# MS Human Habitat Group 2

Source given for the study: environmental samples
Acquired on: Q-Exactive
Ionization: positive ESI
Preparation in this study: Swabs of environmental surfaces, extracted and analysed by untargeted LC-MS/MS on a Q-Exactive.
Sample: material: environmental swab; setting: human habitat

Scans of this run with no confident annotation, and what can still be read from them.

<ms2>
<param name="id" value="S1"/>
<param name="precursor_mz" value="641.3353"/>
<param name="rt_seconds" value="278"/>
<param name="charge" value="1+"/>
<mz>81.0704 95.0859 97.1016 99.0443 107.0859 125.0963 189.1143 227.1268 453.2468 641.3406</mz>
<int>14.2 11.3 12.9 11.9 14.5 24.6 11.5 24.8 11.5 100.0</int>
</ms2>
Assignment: Fragments with one fitting formula: 107.0859 C8H11+, 99.0443 C5H7O2+, 97.1016 C7H13+, 95.0859 C7H11+, 81.0704 C6H9+.

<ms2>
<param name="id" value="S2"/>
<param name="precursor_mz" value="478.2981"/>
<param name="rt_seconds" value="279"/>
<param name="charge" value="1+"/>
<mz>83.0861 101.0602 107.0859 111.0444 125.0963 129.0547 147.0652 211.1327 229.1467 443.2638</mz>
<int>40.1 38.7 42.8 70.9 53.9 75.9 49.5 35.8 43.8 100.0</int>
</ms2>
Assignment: Tentative composition C23H44NO9+. This scan alone may not settle the call. Estimated probability 0.69.
Peaks: m/z 83.0861 C6H11+ | m/z 101.0602 C5H9O2+ | m/z 107.0859 C8H11+ | m/z 111.0444 C6H7O2+ | m/z 129.0547 C6H9O3+ | m/z 147.0652 C6H11O4+ | m/z 211.1327 C12H19O3+ | m/z 229.1467 C15H19NO+• | m/z 443.2638 C23H39O8+ loss of H2O + NH3

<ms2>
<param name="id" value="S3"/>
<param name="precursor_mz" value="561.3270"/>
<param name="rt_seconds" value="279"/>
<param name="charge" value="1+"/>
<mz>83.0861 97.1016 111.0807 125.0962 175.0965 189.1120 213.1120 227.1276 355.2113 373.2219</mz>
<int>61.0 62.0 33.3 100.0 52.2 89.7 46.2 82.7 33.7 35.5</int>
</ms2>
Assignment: Tentative composition C28H49O11+.
Peaks: m/z 83.0861 C6H11+ | m/z 97.1016 C7H13+ | m/z 111.0807 C7H11O+ | m/z 175.0965 C8H15O4+ | m/z 189.1120 C9H17O4+ | m/z 213.1120 C11H17O4+ | m/z 227.1276 C12H19O4+ | m/z 355.2113 C19H31O6+ | m/z 373.2219 C19H33O7+

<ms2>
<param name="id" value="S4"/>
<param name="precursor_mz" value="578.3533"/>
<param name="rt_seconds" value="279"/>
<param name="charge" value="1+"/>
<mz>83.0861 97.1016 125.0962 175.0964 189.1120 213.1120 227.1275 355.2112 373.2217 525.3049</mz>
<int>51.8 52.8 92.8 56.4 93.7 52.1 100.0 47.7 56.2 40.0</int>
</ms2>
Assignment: Tentative composition C28H52NO11+.
Peaks: m/z 83.0861 C6H11+ | m/z 97.1016 C7H13+ | m/z 175.0964 C8H15O4+ | m/z 189.1120 C9H17O4+ | m/z 213.1120 C11H17O4+ | m/z 227.1275 C12H19O4+ | m/z 355.2112 C19H31O6+ | m/z 373.2217 C19H33O7+ | m/z 525.3049 C28H45O9+ loss of 2 H2O + NH3

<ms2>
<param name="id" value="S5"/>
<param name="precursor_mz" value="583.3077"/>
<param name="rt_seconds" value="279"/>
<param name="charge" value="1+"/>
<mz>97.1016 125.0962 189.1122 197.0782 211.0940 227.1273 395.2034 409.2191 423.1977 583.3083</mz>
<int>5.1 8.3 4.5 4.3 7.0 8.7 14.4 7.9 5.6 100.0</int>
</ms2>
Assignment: Tentative composition C28H48NaO11+. Estimated probability 0.57.
Peaks: m/z 97.1016 C7H13+ | m/z 189.1122 C9H17O4+ | m/z 197.0782 C8H14NaO4+ | m/z 211.0940 C9H16NaO4+ | m/z 227.1273 C12H19O4+ | m/z 395.2034 C19H32NaO7+ | m/z 409.2191 C20H34NaO7+ | m/z 423.1977 C20H32NaO8+ | m/z 583.3083 C28H48NaO11+ (precursor)

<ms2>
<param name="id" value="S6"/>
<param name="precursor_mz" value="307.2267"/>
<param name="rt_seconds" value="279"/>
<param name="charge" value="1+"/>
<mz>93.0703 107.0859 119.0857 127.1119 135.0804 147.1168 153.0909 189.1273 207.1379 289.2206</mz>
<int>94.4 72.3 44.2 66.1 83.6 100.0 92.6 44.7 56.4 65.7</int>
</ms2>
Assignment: Ion C19H31O3+, likely [M+H]+ of C19H30O3; structure open. Estimated probability 0.80.
Peaks: m/z 93.0703 C7H9+ | m/z 107.0859 C8H11+ | m/z 119.0857 C9H11+ | m/z 127.1119 C8H15O+ | m/z 147.1168 C11H15+ | m/z 153.0909 C9H13O2+ | m/z 189.1273 C13H17O+ | m/z 207.1379 C13H19O2+

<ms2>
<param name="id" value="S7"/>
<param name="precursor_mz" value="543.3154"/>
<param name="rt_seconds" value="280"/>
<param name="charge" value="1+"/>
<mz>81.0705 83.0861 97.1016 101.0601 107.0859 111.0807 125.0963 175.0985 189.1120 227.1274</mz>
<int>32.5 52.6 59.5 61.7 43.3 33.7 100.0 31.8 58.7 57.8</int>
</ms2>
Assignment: Tentative composition C28H47O10+. Estimated probability 0.88.
Peaks: m/z 81.0705 C6H9+ | m/z 83.0861 C6H11+ | m/z 97.1016 C7H13+ | m/z 101.0601 C5H9O2+ | m/z 107.0859 C8H11+ | m/z 111.0807 C7H11O+ | m/z 189.1120 C9H17O4+ | m/z 227.1274 C12H19O4+

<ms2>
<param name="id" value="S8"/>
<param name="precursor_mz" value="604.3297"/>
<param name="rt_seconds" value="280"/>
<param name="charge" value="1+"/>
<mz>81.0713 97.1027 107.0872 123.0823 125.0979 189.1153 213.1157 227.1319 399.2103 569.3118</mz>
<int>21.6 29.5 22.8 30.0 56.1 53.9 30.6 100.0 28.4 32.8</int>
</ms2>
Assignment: No confident match or formula.

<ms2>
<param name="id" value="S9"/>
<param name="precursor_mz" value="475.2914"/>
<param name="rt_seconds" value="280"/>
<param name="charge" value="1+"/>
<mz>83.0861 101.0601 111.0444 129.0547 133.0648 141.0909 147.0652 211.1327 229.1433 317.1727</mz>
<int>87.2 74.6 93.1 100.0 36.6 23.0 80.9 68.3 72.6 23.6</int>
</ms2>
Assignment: Tentative composition C24H43O9+. Another ion of the same compound would help confirm this. Estimated probability 0.61.
Peaks: m/z 83.0861 C6H11+ | m/z 101.0601 C5H9O2+ | m/z 111.0444 C6H7O2+ | m/z 129.0547 C6H9O3+ | m/z 133.0648 C9H9O+ | m/z 141.0909 C8H13O2+ | m/z 147.0652 C6H11O4+ | m/z 211.1327 C12H19O3+ | m/z 229.1433 C12H21O4+

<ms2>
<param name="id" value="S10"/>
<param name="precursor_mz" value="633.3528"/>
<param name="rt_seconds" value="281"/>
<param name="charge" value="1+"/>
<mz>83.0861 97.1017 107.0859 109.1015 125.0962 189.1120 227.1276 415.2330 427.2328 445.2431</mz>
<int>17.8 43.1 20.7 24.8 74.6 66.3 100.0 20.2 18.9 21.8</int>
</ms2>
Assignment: Fragments with one fitting formula: 109.1015 C8H13+, 107.0859 C8H11+, 97.1017 C7H13+, 83.0861 C6H11+.

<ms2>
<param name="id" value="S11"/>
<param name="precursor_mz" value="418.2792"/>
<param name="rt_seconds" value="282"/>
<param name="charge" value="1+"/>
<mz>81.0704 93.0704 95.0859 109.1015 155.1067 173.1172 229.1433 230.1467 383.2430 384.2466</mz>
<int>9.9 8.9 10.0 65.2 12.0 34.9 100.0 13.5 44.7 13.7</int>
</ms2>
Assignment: Tentative composition C21H40NO7+.
Peaks: m/z 81.0704 C6H9+ | m/z 93.0704 C7H9+ | m/z 95.0859 C7H11+ | m/z 109.1015 C8H13+ | m/z 155.1067 C9H15O2+ | m/z 173.1172 C9H17O3+ | m/z 229.1433 C12H21O4+ | m/z 383.2430 C21H35O6+ loss of H2O + NH3

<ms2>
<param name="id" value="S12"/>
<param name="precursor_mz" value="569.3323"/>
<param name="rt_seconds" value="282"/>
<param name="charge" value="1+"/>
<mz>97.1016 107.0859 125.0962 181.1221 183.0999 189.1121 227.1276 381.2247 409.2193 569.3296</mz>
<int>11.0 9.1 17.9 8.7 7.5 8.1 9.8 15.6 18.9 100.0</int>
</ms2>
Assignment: Ion C28H50NaO10+, likely [M+Na]+ of C28H50O10; structure open. Another ion of the same compound would help confirm this. Estimated probability 0.81.
Peaks: m/z 97.1016 C7H13+ | m/z 107.0859 C8H11+ | m/z 181.1221 C11H17O2+ | m/z 183.0999 C8H16NaO3+ | m/z 189.1121 C9H17O4+ | m/z 227.1276 C12H19O4+ | m/z 381.2247 C19H34NaO6+ | m/z 409.2193 C20H34NaO7+ | m/z 569.3296 C28H50NaO10+ (precursor)

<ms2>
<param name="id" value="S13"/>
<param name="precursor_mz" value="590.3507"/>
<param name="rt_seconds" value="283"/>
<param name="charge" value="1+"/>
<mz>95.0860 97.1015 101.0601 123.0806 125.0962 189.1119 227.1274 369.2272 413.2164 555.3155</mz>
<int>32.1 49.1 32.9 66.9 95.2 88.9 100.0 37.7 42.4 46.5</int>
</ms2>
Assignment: Tentative composition C29H52NO11+. Estimated probability 0.67.
Peaks: m/z 95.0860 C7H11+ | m/z 97.1015 C7H13+ | m/z 101.0601 C5H9O2+ | m/z 189.1119 C9H17O4+ | m/z 227.1274 C12H19O4+ | m/z 369.2272 C20H33O6+ | m/z 413.2164 C21H33O8+ | m/z 555.3155 C29H47O10+ loss of H2O + NH3

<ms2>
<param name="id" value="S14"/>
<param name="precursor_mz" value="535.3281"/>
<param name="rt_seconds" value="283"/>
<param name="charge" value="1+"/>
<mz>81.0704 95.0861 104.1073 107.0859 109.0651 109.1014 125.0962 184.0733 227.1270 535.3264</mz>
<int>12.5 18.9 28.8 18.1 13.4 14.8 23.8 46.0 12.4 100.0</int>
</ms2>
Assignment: Fragments with one fitting formula: 109.1014 C8H13+, 109.0651 C7H9O+, 107.0859 C8H11+, 104.1073 C5H14NO+, 95.0861 C7H11+, 81.0704 C6H9+.

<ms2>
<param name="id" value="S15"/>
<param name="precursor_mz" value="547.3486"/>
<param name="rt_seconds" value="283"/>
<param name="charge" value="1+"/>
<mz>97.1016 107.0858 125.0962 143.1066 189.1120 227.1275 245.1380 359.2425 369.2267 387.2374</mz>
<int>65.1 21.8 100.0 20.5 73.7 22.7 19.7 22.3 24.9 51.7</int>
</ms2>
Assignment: Ion C28H51O10+, likely [M+H]+ of C28H50O10; structure open. Estimated probability 0.85.
Peaks: m/z 97.1016 C7H13+ | m/z 107.0858 C8H11+ | m/z 143.1066 C8H15O2+ | m/z 189.1120 C9H17O4+ | m/z 227.1275 C12H19O4+ | m/z 245.1380 C12H21O5+ | m/z 359.2425 C19H35O6+ | m/z 369.2267 C20H33O6+ | m/z 387.2374 C20H35O7+

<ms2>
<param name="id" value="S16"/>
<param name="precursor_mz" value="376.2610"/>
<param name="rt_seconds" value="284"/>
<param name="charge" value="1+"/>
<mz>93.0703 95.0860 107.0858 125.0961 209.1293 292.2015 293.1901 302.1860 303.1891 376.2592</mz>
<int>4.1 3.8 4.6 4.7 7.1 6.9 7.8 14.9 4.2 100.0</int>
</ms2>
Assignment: [M+H]+ of C21H33N3O3; best candidate, uncertain: CC(C)(C)C(=O)Nc1cc(NC(=O)C(C)(C)C)cc(NC(=O)C(C)(C)C)c1. This scan alone may not settle the call. Estimated probability 0.55.
Possible structures for C21H33N3O3 [M+H]+ (probability): CC(C)(C)C(=O)Nc1cc(NC(=O)C(C)(C)C)cc(NC(=O)C(C)(C)C)c1 (0.55) | N-[3,5-bis(2-methylbutanoylamino)phenyl]-2-methylbutanamide, CCC(C)C(=O)Nc1cc(NC(=O)C(C)CC)cc(NC(=O)C(C)CC)c1 (0.03) | other (0.42)
Peaks: m/z 93.0703 C7H9+ | m/z 95.0860 C7H11+ | m/z 107.0858 C8H11+ | m/z 209.1293 C11H17N2O2+ | m/z 292.2015 C16H26N3O2+ loss of C5H8O | m/z 302.1860 C17H24N3O2+ loss of C4H10O | m/z 376.2592 C21H34N3O3+ (precursor)

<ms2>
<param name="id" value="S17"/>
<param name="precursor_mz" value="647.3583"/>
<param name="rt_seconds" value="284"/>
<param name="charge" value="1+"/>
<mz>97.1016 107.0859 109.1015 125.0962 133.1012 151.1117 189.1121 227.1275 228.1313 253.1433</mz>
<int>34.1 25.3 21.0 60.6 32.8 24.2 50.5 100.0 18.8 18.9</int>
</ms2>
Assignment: Fragments with one fitting formula: 151.1117 C10H15O+, 133.1012 C10H13+, 109.1015 C8H13+, 107.0859 C8H11+, 97.1016 C7H13+.

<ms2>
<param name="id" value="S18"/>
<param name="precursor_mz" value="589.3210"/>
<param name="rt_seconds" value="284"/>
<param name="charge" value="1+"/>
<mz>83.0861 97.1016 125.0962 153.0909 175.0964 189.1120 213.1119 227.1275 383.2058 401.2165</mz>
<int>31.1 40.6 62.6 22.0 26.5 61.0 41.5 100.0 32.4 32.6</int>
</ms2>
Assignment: Tentative composition C29H49O12+.
Peaks: m/z 83.0861 C6H11+ | m/z 97.1016 C7H13+ | m/z 153.0909 C9H13O2+ | m/z 175.0964 C8H15O4+ | m/z 189.1120 C9H17O4+ | m/z 213.1119 C11H17O4+ | m/z 227.1275 C12H19O4+ | m/z 383.2058 C20H31O7+ | m/z 401.2165 C20H33O8+

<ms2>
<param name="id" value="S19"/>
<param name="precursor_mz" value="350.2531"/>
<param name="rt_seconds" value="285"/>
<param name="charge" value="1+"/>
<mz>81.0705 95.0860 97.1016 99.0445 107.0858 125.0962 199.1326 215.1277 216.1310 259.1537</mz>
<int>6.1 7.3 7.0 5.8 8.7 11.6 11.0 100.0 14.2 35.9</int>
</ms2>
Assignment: Ion formula C17H36NO6+; adduct and structure open. Some main peaks are unassigned, so the spectrum may be mixed.

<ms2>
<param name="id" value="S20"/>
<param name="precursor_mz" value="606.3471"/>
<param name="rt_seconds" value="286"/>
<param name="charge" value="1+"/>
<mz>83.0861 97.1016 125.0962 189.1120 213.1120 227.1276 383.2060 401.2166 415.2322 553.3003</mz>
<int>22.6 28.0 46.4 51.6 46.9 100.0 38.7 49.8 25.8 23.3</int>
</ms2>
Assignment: Tentative composition C29H52NO12+.
Peaks: m/z 83.0861 C6H11+ | m/z 97.1016 C7H13+ | m/z 189.1120 C9H17O4+ | m/z 213.1120 C11H17O4+ | m/z 227.1276 C12H19O4+ | m/z 383.2060 C20H31O7+ | m/z 401.2166 C20H33O8+ | m/z 415.2322 C21H35O8+ | m/z 553.3003 C29H45O10+ loss of 2 H2O + NH3

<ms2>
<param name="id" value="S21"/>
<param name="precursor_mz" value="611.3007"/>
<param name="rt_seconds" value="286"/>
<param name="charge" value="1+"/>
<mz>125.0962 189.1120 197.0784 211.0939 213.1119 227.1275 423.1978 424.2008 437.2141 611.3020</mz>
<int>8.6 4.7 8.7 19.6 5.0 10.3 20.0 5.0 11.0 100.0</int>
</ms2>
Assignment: Tentative composition C29H48NaO12+.
Peaks: m/z 189.1120 C9H17O4+ | m/z 197.0784 C8H14NaO4+ | m/z 211.0939 C9H16NaO4+ | m/z 213.1119 C11H17O4+ | m/z 227.1275 C12H19O4+ | m/z 423.1978 C20H32NaO8+ | m/z 437.2141 C21H34NaO8+ | m/z 611.3020 C29H48NaO12+ (precursor)

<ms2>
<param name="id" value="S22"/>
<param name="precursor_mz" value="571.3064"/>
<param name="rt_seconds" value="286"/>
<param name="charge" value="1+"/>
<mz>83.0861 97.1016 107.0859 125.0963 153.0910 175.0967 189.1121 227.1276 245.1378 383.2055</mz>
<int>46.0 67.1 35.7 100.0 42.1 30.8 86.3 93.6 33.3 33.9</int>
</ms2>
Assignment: Fragments with one fitting formula: 107.0859 C8H11+, 97.1016 C7H13+, 83.0861 C6H11+. Tentative formulas, best first: C27H48NaO11+ (score 0.12, explains 100%).

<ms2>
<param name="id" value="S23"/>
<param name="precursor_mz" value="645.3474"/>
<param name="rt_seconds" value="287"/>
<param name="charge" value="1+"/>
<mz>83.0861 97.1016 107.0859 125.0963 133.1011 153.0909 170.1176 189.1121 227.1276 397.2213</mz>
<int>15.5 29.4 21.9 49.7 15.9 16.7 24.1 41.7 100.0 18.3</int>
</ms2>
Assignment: Fragments with one fitting formula: 133.1011 C10H13+, 107.0859 C8H11+, 97.1016 C7H13+, 83.0861 C6H11+.

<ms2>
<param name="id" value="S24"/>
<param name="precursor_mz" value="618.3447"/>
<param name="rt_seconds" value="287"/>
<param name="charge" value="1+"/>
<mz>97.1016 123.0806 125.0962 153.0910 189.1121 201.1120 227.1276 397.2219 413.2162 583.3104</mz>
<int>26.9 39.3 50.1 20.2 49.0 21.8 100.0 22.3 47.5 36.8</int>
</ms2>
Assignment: Neutral losses: H2O + NH3 to 583.3104. Fragments with one fitting formula: 97.1016 C7H13+.

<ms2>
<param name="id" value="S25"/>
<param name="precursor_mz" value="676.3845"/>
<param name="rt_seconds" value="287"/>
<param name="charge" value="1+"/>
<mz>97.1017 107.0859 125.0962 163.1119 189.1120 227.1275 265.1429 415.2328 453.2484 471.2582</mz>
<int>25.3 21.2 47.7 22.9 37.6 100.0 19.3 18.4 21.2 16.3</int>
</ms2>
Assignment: Fragments with one fitting formula: 163.1119 C11H15O+, 107.0859 C8H11+, 97.1017 C7H13+. Tentative formulas, best first: C40H54NO8+ (score 0.40, explains 92%).

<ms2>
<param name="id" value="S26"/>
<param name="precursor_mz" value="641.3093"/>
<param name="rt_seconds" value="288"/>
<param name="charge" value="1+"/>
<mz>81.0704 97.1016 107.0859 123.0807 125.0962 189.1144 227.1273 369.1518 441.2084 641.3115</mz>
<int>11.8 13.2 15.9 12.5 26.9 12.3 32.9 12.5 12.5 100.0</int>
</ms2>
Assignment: Fragments with one fitting formula: 107.0859 C8H11+, 97.1016 C7H13+, 81.0704 C6H9+.

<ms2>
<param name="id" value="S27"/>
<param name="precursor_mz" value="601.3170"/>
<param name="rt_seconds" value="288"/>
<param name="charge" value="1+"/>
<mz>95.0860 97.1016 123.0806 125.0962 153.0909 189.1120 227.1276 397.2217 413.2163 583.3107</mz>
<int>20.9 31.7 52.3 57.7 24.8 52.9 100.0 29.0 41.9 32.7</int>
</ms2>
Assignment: Fragments with one fitting formula: 97.1016 C7H13+, 95.0860 C7H11+.

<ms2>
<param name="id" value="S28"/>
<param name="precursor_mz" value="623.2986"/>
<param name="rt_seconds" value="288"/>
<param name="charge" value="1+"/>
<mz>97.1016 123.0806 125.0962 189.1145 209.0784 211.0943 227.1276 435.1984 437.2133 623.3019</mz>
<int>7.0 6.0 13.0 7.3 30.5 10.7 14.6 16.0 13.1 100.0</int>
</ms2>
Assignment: Fragments with one fitting formula: 97.1016 C7H13+.

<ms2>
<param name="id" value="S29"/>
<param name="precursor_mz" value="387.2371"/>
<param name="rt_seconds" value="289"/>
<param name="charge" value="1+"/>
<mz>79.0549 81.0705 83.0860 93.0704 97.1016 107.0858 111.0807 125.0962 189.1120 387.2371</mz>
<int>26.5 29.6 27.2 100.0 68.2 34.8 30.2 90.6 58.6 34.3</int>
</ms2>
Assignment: Tentative composition C20H35O7+. Estimated probability 0.76.
Peaks: m/z 79.0549 C6H7+ | m/z 81.0705 C6H9+ | m/z 83.0860 C6H11+ | m/z 93.0704 C7H9+ | m/z 97.1016 C7H13+ | m/z 107.0858 C8H11+ | m/z 111.0807 C7H11O+ | m/z 189.1120 C9H17O4+ | m/z 387.2371 C20H35O7+ (precursor)

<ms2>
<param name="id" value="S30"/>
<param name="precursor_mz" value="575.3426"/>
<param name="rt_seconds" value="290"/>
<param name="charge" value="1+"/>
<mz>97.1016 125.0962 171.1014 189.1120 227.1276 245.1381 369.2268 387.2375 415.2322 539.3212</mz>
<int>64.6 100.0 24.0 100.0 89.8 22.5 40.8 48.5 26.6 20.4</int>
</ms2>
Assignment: Tentative composition C29H51O11+.
Peaks: m/z 97.1016 C7H13+ | m/z 171.1014 C9H15O3+ | m/z 189.1120 C9H17O4+ | m/z 227.1276 C12H19O4+ | m/z 245.1381 C12H21O5+ | m/z 369.2268 C20H33O6+ | m/z 387.2375 C20H35O7+ | m/z 415.2322 C21H35O8+ | m/z 539.3212 C29H47O9+ loss of 2 H2O
